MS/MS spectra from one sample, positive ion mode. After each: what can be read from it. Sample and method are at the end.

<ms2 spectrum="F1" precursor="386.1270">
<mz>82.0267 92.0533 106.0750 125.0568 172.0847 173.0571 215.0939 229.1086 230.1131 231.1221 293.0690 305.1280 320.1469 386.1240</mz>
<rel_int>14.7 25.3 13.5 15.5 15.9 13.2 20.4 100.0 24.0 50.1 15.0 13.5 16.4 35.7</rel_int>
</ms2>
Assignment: Main product ions: 229.1086 C12H13N4O+, 92.0533 C3H10NS+. Ion C18H20N5O3S+, likely [M+H]+ of C18H19N5O3S; structure open. Retention time: 351 s.

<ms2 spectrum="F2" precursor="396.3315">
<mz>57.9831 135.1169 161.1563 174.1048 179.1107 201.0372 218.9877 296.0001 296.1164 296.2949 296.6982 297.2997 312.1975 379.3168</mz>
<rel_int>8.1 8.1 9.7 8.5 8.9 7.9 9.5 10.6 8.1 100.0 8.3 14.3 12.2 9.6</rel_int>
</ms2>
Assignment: Small ions: 135.1169 C10H15+. Retention time: 405 s.

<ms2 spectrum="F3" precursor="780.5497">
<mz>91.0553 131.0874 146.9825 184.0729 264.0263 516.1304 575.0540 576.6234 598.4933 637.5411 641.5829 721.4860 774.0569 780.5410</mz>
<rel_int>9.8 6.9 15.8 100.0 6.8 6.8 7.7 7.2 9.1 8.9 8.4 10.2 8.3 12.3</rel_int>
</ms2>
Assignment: Tentative composition C42H80NNaO8P+. This ion alone may not settle the call. Retention time: 561 s.

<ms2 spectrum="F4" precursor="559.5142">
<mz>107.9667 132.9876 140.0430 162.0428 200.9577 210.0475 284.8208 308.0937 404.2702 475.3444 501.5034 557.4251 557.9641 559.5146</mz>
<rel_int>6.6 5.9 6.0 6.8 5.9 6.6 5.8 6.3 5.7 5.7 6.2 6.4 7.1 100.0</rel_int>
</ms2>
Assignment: Tentative composition C34H68N2NaO2+. This ion alone may not settle the call. Retention time: 639 s.

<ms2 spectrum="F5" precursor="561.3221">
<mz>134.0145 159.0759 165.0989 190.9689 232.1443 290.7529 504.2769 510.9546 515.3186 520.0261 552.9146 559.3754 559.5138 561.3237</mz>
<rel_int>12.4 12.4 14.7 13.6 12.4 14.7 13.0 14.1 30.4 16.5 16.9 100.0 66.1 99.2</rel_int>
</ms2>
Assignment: Mass differences fit CH2O2 to 515.3186. Small ions: 159.0759 C6H11N2O3+. Retention time: 695 s.

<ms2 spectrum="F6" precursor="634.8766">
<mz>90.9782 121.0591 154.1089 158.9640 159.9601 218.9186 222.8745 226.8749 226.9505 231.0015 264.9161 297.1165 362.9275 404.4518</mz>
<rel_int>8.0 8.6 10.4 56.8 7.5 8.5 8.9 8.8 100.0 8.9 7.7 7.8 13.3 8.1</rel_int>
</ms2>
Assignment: Reads as inorganic or metal-containing ion. Retention time: 794 s.

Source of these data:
MS platform: maXis
Study design: Untargeted metabolomics of duodenum tissue from germ-free and specific-pathogen-free mice to see how the gut microbiota shapes the small-intestine metabolome, including bile acids. Several animals per group, with QC mixes and blanks.
Run type: pooled QC
Method: C18 reverse phase, ESI positive, maXis impact HD
Project: GF vs. SPF Mouse Duodenum
Keywords: duodenum, bile acid, mice
